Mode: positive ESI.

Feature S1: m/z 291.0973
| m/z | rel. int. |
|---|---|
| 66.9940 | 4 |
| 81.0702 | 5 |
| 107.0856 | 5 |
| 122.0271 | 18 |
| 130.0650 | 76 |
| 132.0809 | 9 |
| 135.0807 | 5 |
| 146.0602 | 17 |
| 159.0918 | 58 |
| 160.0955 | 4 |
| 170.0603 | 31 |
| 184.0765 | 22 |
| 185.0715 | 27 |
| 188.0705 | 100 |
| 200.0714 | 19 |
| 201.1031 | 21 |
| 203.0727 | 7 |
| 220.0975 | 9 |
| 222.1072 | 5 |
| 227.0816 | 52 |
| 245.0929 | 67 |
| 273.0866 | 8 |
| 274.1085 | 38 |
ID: Tentatively Malonyltryptophan, O=C(O)CC(=O)NC(Cc1c[nH]c2ccccc12)C(=O)O (C14H14N2O5, [M+H]+). Eluted at 174 s.
Structure candidates for C14H14N2O5 [M+H]+, most likely first: Malonyltryptophan, O=C(O)CC(=O)NC(Cc1c[nH]c2ccccc12)C(=O)O, p=0.66 | not listed, p=0.34
Annotated peaks: 81.0702 = C6H9+ | 107.0856 = C8H11+ loss of C6H4N2O5 | 130.0650 = C9H8N+ loss of C5H7NO5 | 132.0809 = C9H10N+ loss of C5H5NO5 | 135.0807 = C9H11O+ loss of C5H4N2O4 | 146.0602 = C9H8NO+ loss of C5H7NO4 | 159.0918 = C10H11N2+ loss of C4H4O5 | 170.0603 = C11H8NO+ loss of C3H7NO4 | 184.0765 = C12H10NO+ loss of C2H5NO4 | 185.0715 = C11H9N2O+ loss of C3H6O4 | 188.0705 = C11H10NO2+ loss of C3H5NO3 | 200.0714 = C12H10NO2+ loss of C2H5NO3 | 201.1031 = C12H13N2O+ loss of C2H2O4 | 220.0975 = C12H14NO3+ loss of C2HNO2 | 227.0816 = C13H11N2O2+ loss of CH2O2 + H2O | 245.0929 = C13H13N2O3+ loss of CH2O2 | 273.0866 = C14H13N2O4+ loss of H2O

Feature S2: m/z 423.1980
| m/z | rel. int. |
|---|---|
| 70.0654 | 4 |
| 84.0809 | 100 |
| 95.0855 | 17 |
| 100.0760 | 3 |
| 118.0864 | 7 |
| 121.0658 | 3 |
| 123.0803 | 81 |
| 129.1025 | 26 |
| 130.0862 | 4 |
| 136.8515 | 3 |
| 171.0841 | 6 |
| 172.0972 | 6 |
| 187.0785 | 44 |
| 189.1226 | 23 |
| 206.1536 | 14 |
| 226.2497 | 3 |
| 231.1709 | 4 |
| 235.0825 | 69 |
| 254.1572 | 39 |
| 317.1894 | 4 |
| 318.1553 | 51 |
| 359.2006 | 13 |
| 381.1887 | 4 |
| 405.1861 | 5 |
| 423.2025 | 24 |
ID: Ion C18H35N2O5S2+, likely [M+H]+ of C18H34N2O5S2; structure open. Eluted at 172 s.
Annotated peaks: 84.0809 = C5H10N+ | 95.0855 = C7H11+ | 118.0864 = C5H12NO2+ | 123.0803 = C8H11O+ | 129.1025 = C6H13N2O+ | 171.0841 = C9H15OS+ | 172.0972 = C8H14NO3+ | 187.0785 = C9H15O2S+ | 189.1226 = C8H17N2O3+ | 206.1536 = C13H20NO+ | 231.1709 = C11H23N2O3+ loss of C7H12O2S2 | 235.0825 = C10H19O2S2+ loss of C8H16N2O3 | 254.1572 = C14H24NOS+ loss of C4H11NO4S | 318.1553 = C15H28NO2S2+ loss of C3H7NO3 | 359.2006 = C17H31N2O4S+ loss of CH4OS | 405.1861 = C18H33N2O4S2+ loss of H2O | 423.2025 = C18H35N2O5S2+ (precursor)

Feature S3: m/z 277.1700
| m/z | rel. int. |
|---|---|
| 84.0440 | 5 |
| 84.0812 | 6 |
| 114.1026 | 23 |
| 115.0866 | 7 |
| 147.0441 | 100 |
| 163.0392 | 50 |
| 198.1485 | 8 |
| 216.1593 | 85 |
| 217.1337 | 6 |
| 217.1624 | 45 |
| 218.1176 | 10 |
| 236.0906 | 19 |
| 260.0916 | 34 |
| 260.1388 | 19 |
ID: Fragments with one fitting formula: 115.0866 C5H11N2O+, 114.1026 C5H12N3+, 84.0812 C5H10N+. Eluted at 135 s.

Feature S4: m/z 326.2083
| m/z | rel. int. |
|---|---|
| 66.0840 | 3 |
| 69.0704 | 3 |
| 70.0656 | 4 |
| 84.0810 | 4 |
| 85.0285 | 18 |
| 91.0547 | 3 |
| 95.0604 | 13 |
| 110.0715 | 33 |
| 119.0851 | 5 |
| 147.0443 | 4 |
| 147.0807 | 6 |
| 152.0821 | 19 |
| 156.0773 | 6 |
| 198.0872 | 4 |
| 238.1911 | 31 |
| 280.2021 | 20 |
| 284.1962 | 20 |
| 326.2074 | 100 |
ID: Ion C16H28N3O4+, likely [M+H]+ of C16H27N3O4; structure open. Eluted at 155 s.
Annotated peaks: 69.0704 = C5H9+ | 70.0656 = C4H8N+ | 84.0810 = C5H10N+ | 85.0285 = C4H5O2+ | 91.0547 = C7H7+ | 95.0604 = C5H7N2+ | 110.0715 = C5H8N3+ | 119.0851 = C9H11+ | 147.0443 = C9H7O2+ loss of C7H21N3O2 | 147.0807 = C10H11O+ loss of C6H17N3O3 | 152.0821 = C7H10N3O+ loss of C9H18O3 | 156.0773 = C6H10N3O2+ loss of C10H18O2 | 198.0872 = C8H12N3O3+ loss of C8H16O | 238.1911 = C13H24N3O+ loss of C3H4O3 | 280.2021 = C15H26N3O2+ loss of CH2O2 | 284.1962 = C14H26N3O3+ loss of C2H2O | 326.2074 = C16H28N3O4+ (precursor)

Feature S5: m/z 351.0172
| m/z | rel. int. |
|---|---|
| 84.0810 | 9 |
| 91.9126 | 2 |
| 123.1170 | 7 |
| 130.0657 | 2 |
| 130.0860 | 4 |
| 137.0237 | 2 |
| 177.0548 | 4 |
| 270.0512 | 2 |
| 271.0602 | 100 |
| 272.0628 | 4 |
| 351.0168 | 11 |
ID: Ion C15H11O8S+, likely [M+H]+ of C15H10O8S; structure open. Eluted at 189 s.
Annotated peaks: 271.0602 = C15H11O5+ loss of SO3 | 351.0168 = C15H11O8S+ (precursor)

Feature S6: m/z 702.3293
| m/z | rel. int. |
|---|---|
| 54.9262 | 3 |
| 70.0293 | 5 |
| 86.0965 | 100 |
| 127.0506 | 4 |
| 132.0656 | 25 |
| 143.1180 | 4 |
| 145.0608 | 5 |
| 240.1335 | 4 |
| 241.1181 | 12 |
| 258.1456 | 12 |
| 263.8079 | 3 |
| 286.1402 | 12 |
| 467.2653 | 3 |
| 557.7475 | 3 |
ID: Fragments with one fitting formula: 132.0656 C5H10NO3+, 86.0965 C5H12N+. Eluted at 161 s.

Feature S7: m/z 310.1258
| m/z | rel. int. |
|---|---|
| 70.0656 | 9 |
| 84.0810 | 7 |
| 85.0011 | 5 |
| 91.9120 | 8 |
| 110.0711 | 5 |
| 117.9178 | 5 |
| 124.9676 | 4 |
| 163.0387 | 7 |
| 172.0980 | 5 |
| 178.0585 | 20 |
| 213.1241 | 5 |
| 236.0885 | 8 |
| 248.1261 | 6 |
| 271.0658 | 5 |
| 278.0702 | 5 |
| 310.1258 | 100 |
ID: Fragments with one fitting formula: 110.0711 C5H8N3+, 84.0810 C5H10N+, 70.0656 C4H8N+. Eluted at 149 s.

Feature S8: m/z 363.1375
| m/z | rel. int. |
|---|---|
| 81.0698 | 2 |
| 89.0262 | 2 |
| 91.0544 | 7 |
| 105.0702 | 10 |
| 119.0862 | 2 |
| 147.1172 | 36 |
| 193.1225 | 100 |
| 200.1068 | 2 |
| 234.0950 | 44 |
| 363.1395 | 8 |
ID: Losses from the precursor: C5H7NO3 to 234.0950. Candidate ion formulas, none certain: C18H23N2O4S+ (score 0.57, explains 100%); C12H24N2NaO9+ (score 0.37, explains 92%). The first would be C18H22N2O4S as [M+H]+. If C18H23N2O4S+: assigned ions: 234.0950 C13H16NOS+, 193.1225 C12H17O2+, 147.1172 C11H15+, 105.0702 C8H9+, 91.0544 C7H7+. Eluted at 187 s.

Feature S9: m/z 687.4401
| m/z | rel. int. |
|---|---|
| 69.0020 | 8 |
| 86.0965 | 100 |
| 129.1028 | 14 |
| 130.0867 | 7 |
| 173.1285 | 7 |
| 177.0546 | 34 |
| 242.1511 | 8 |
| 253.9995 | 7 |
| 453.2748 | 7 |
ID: Ion C31H59N8O9+, likely [M+H]+ of C31H58N8O9; structure open. Likely class: Carboxylic acids and derivatives. This scan alone may not settle the call. Eluted at 135 s.
Annotated peaks: 86.0965 = C5H12N+ | 129.1028 = C6H13N2O+ | 130.0867 = C6H12NO2+ | 173.1285 = C8H17N2O2+ | 177.0546 = C10H9O3+

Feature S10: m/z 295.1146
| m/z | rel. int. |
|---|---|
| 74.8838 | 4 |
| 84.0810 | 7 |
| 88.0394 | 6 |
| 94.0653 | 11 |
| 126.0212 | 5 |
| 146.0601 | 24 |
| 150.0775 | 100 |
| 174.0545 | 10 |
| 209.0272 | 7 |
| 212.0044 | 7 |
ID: Candidate ion formulas, none certain: C11H15N6O4+ (score 0.54, explains 80%). The first would be C11H14N6O4 as [M+H]+. If C11H15N6O4+: assigned ions: 150.0775 C6H8N5+, 94.0653 C6H8N+, 88.0394 C3H6NO2+, 84.0810 C5H10N+. Eluted at 145 s.

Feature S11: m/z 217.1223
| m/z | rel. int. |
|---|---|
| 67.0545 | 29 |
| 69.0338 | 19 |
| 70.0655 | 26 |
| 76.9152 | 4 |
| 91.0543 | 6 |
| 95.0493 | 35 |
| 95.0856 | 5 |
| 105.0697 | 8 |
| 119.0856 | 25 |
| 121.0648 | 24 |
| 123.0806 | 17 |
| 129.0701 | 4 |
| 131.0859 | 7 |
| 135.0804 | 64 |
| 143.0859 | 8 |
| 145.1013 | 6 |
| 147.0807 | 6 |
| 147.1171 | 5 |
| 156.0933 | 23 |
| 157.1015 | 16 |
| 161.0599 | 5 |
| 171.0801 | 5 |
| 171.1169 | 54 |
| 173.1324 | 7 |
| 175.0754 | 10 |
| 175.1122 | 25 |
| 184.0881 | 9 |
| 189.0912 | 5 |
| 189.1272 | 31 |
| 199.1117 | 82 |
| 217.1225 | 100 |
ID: Losses from the precursor: H2O to 199.1117, CO to 189.1272, C2H2O to 175.1122, CH2O2 to 171.1169. Fragments with one fitting formula: 173.1324 C13H17+, 171.1169 C13H15+, 157.1015 C12H13+, 147.1171 C11H15+, 145.1013 C11H13+, 143.0859 C11H11+, 135.0804 C9H11O+, 131.0859 C10H11+, 129.0701 C10H9+, 123.0806 C8H11O+, 121.0648 C8H9O+, 119.0856 C9H11+, 105.0697 C8H9+, 95.0856 C7H11+, 95.0493 C6H7O+, 91.0543 C7H7+, 70.0655 C4H8N+, 69.0338 C4H5O+, 67.0545 C5H7+. Eluted at 148 s.

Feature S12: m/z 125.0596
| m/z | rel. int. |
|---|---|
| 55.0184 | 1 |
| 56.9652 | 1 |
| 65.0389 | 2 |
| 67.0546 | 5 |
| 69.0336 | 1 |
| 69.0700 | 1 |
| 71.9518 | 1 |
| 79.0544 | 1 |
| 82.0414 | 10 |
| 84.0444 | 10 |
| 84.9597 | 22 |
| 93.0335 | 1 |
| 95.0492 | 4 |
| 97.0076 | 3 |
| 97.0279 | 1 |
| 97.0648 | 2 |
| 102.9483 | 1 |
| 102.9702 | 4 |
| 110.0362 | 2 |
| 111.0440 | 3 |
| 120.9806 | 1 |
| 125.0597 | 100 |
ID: Tentative composition C7H9O2+. Eluted at 128 s.

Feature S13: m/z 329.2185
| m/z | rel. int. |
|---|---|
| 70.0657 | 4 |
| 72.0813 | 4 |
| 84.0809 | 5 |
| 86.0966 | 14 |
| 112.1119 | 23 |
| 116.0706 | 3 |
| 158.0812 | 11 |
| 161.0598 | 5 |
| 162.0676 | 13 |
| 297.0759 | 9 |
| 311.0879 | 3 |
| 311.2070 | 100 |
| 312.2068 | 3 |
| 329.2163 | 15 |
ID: Candidate ion formulas, none certain: C15H29N4O4+ (score 0.83, explains 85%). The first would be C15H28N4O4 as [M+H]+. If C15H29N4O4+: assigned ions: 311.2070 C15H27N4O3+, 161.0598 C10H9O2+, 158.0812 C7H12NO3+, 112.1119 C7H14N+, 86.0966 C5H12N+, 84.0809 C5H10N+, 72.0813 C4H10N+, 70.0657 C4H8N+. Eluted at 156 s.

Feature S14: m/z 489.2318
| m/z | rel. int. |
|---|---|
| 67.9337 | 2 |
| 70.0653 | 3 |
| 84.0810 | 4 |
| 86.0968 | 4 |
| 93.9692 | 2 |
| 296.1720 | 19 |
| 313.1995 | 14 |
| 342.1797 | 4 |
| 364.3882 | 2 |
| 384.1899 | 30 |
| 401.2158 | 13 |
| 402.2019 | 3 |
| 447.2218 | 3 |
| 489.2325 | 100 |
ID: Tentative composition C22H34N4NaO7+. Eluted at 181 s.
Annotated peaks: 70.0653 = C4H8N+ | 84.0810 = C5H10N+ | 86.0968 = C5H12N+ | 313.1995 = C16H26N4NaO+ loss of C6H8O6 | 342.1797 = C17H25N3NaO3+ loss of C5H9NO4 | 384.1899 = C19H27N3NaO4+ loss of C3H7NO3 | 401.2158 = C19H30N4NaO4+ loss of C3H4O3 | 402.2019 = C21H28N3O5+ loss of CH6NNaO2 | 447.2218 = C20H32N4NaO6+ loss of C2H2O | 489.2325 = C22H34N4NaO7+ (precursor)

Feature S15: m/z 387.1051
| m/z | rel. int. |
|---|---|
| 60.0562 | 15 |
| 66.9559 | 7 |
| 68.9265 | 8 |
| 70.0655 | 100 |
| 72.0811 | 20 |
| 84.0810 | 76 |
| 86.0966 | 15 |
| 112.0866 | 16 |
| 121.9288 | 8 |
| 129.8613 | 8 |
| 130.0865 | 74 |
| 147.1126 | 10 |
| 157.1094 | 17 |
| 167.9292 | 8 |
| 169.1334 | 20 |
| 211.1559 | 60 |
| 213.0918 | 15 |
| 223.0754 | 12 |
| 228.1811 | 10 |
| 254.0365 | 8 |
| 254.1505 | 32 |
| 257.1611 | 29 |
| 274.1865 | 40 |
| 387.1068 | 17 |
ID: Fragments with one fitting formula: 169.1334 C9H17N2O+, 147.1126 C6H15N2O2+, 130.0865 C6H12NO2+, 112.0866 C5H10N3+, 86.0966 C5H12N+, 84.0810 C5H10N+, 72.0811 C4H10N+, 70.0655 C4H8N+. Eluted at 156 s.

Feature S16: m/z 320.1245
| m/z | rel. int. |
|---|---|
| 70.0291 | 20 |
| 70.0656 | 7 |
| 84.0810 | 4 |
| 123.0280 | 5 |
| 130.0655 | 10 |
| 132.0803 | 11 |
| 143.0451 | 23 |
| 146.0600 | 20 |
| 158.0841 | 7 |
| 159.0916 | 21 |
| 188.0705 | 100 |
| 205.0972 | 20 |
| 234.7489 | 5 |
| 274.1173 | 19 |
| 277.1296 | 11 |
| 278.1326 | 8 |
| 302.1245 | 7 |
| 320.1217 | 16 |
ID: [M+H]+ of C15H17N3O5; a weak lead is NC(CC(=O)NC(Cc1c[nH]c2ccccc12)C(=O)O)C(=O)O or something close to it. Eluted at 126 s.
Structure candidates for C15H17N3O5 [M+H]+, most likely first: NC(CC(=O)NC(Cc1c[nH]c2ccccc12)C(=O)O)C(=O)O, p=0.40 | aspartyltryptophan, NC(CC(=O)O)C(=O)NC(Cc1c[nH]c2ccccc12)C(=O)O, p=0.21 | not listed, p=0.39
Annotated peaks: 70.0291 = C3H4NO+ | 70.0656 = C4H8N+ | 84.0810 = C5H10N+ | 123.0280 = C3H7O5+ loss of C12H11N3 | 130.0655 = C9H8N+ loss of C6H10N2O5 | 132.0803 = C9H10N+ loss of C6H8N2O5 | 143.0451 = C5H7N2O3+ loss of C10H11NO2 | 146.0600 = C9H8NO+ loss of C6H10N2O4 | 159.0916 = C10H11N2+ loss of C5H7NO5 | 188.0705 = C11H10NO2+ loss of C4H8N2O3 | 205.0972 = C11H13N2O2+ loss of C4H5NO3 | 320.1217 = C15H18N3O5+ (precursor)

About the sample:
Sample origin: Mus musculus
Acquired on: Q Exactive
This injection: latitude and longitude as deposited: 40.10 N, 107.25 W; treatment: heat-killed Mycobacterium vaccae immunization (vs vehicle); time: day 62; material: feces; strain: C57BL/6N; social defeat: SD; setting: normal light:dark cycle; method: C18 reverse phase, positive mode, Q Exactive
Data set: ONR Primary - Stool
Repository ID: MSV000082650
